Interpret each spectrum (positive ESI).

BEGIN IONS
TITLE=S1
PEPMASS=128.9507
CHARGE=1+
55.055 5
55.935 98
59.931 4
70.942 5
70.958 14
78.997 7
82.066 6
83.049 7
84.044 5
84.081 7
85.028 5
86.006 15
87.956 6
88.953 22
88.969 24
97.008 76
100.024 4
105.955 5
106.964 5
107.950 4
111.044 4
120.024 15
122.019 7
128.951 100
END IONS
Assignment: Reads as inorganic or metal-containing ion. Confidence 0.80. Eluted at 3.0 min.

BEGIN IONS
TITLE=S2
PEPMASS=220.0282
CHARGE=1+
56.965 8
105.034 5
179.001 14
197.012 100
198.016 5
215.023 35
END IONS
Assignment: Reads as metal adduct ion. Confidence 0.87. Eluted at 2.9 min.

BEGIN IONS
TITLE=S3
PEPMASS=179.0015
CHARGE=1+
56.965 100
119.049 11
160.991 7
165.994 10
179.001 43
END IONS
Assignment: Likely calcium adduct ion: CaC7H7O3+. Confidence 0.52. Eluted at 2.9 min.

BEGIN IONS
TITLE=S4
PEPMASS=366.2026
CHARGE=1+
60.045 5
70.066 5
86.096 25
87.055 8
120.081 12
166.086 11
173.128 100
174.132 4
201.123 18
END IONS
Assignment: [M+H]+ of C18H27N3O5; a weak lead is Ser-Leu-Phe, CC(C)CC(NC(=O)C(N)CO)C(=O)NC(Cc1ccccc1)C(=O)O or something close to it. Likely class: Polypeptides. Confidence 0.53. Eluted at 3.0 min.
Assigned peaks: 60.045 C2H6NO+; 70.066 C4H8N+; 86.096 C5H12N+; 87.055 C3H7N2O+; 120.081 C8H10N+; 166.086 C9H12NO2+; 173.128 C8H17N2O2+; 201.123 C9H17N2O3+
Chance of each structure for C18H27N3O5 [M+H]+: Ser-Leu-Phe, CC(C)CC(NC(=O)C(N)CO)C(=O)NC(Cc1ccccc1)C(=O)O, p=0.26; Ser-Ile-Phe, CCC(C)C(NC(=O)C(N)CO)C(=O)NC(Cc1ccccc1)C(=O)O, p=0.07; not listed, p=0.67

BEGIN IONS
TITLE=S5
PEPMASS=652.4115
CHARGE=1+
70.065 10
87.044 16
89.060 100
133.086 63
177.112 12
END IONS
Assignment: Tentative composition C28H62NO15+. Confidence 0.90. Eluted at 3.1 min.
Assigned peaks: 87.044 C4H7O2+; 89.060 C4H9O2+; 133.086 C6H13O3+; 177.112 C8H17O4+

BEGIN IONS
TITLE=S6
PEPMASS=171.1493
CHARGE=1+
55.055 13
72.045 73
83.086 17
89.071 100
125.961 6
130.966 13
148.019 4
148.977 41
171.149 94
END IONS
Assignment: Ion C9H19N2O+, likely [M+H]+ of C9H18N2O; structure open. Confidence 0.88. Eluted at 3.1 min.
Assigned peaks: 55.055 C4H7+; 72.045 C3H6NO+ (loss of C6H13N); 83.086 C6H11+ (loss of C3H8N2O); 89.071 C3H9N2O+ (loss of C6H10); 171.149 precursor
Chance of each structure for C9H18N2O [M+H]+: 3-Cyclohexyl-1,1-dimethylurea, CN(C)C(=O)NC1CCCCC1, p=0.49; not listed, p=0.51

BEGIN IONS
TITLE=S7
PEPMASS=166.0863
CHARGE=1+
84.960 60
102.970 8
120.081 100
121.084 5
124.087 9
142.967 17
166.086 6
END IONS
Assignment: Likely Phenylalanine, NC(Cc1ccccc1)C(=O)O (C9H11NO2, [M+H]+). Confidence 0.86. Eluted at 3.0 min.
Assigned peaks: 120.081 C8H10N+ phenylalanine immonium; 166.086 precursor
Chance of each structure for C9H11NO2 [M+H]+: Phenylalanine, NC(Cc1ccccc1)C(=O)O, p=0.86; not listed, p=0.14

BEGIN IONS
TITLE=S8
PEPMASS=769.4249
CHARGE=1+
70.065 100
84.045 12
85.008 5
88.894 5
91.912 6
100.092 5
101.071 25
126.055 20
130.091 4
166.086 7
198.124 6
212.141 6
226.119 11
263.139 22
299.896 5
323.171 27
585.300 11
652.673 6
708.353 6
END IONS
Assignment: Ion C38H57N8O9+, likely [M+H]+ of C38H56N8O9; structure open. Confidence 0.81. Eluted at 3.2 min.
Assigned peaks: 70.065 C4H8N+; 84.045 C4H6NO+; 101.071 C4H9N2O+; 126.055 C6H8NO2+; 166.086 C9H12NO2+; 198.124 C9H16N3O2+; 226.119 C10H16N3O3+; 263.139 C14H19N2O3+; 585.300 C24H41N8O9+

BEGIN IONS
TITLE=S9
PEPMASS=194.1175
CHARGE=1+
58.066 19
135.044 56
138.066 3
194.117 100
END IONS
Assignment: [M]+ of C11H16NO2; best candidate, uncertain: (4-carboxyphenyl)methyl-trimethylazanium, C[N+](C)(C)Cc1ccc(C(=O)O)cc1. Confidence 0.58. Eluted at 3.2 min.
Assigned peaks: 58.066 C3H8N+; 135.044 C8H7O2+ (loss of C3H9N); 194.117 precursor
Chance of each structure for C11H16NO2 [M]+: (4-carboxyphenyl)methyl-trimethylazanium, C[N+](C)(C)Cc1ccc(C(=O)O)cc1, p=0.58; (3-carboxyphenyl)methyl-trimethylazanium, C[N+](C)(C)Cc1cccc(C(=O)O)c1, p=0.06; not listed, p=0.36

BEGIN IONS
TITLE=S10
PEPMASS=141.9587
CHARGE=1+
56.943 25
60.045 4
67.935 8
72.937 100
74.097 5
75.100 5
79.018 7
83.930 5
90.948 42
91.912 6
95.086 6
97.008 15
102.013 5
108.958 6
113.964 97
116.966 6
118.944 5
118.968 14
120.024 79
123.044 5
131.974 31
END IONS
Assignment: Reads as inorganic or metal-containing ion. Confidence 0.80. Eluted at 3.1 min.

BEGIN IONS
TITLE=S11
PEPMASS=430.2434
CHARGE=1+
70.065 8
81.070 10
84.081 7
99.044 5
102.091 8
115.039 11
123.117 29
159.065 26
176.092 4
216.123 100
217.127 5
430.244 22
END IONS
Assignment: Likely COC(=O)CCC(=O)OCCN1C(C)(C)CC(OC(=O)CCC(=O)OC)CC1(C)C (C21H35NO8, [M+H]+). Confidence 0.78. Eluted at 3.1 min.
Assigned peaks: 70.065 C4H8N+; 81.070 C6H9+; 84.081 C5H10N+ tetrahydropyridinium (piperidine type); 99.044 C5H7O2+; 102.091 C5H12NO+; 115.039 C5H7O3+ (*C(=O)CCC(=O)OC); 123.117 C9H15+; 159.065 C7H11O4+ (*CCOC(=O)CCC(=O)OC); 176.092 C7H14NO4+; 216.123 C10H18NO4+; 430.244 precursor
Chance of each structure for C21H35NO8 [M+H]+: COC(=O)CCC(=O)OCCN1C(C)(C)CC(OC(=O)CCC(=O)OC)CC1(C)C, p=0.78; not listed, p=0.22

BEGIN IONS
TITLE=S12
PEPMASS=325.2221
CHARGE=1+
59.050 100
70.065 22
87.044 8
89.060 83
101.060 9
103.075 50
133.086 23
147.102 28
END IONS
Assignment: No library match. No confident formula. Fragments with one fitting formula: 147.102 C7H15O3+, 133.086 C6H13O3+, 103.075 C5H11O2+, 101.060 C5H9O2+, 89.060 C4H9O2+, 87.044 C4H7O2+, 70.065 C4H8N+, 59.050 C3H7O+. Commonly read as 133.086 (polyethylene glycol unit), 89.060 (polyethylene glycol unit), 70.065 (proline immonium), though other structures fit. Eluted at 2.9 min.

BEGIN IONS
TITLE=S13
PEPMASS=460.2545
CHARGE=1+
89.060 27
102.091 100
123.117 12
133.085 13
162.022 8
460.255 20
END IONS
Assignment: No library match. Ranked ion formulas (unconfirmed): C22H38NO9+ (score 0.82, explains 84%). Under C22H38NO9+: fragment formulas: 133.085 C6H13O3+, 123.117 C9H15+, 89.060 C4H9O2+. Eluted at 3.1 min.

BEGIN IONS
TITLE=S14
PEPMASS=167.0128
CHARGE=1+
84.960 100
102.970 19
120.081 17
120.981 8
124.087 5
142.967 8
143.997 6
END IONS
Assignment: Likely calcium adduct ion: CaC5H7N2O2+. Confidence 0.86. Eluted at 3.1 min.

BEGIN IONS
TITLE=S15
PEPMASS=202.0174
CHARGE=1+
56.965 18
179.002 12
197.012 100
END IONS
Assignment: Likely calcium adduct ion: CaC9H8NO2+. Confidence 0.55. Eluted at 2.9 min.

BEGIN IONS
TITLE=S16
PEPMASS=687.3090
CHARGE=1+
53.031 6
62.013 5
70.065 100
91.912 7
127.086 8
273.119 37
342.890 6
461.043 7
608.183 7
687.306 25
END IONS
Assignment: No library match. Ranked ion formulas (unconfirmed): C33H48N2NaO12+ (score 0.25, explains 70%). Fragments with one fitting formula: 70.065 C4H8N+. Commonly read as 70.065 (proline immonium), though other structures fit. Eluted at 2.9 min.

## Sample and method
Sample origin: Homo sapiens
Instrument: Q Exactive
Run details: extract: 80% methanol; material: saliva; time: 10:00 h
Dataset: SEED - Saliva Dataset
MassIVE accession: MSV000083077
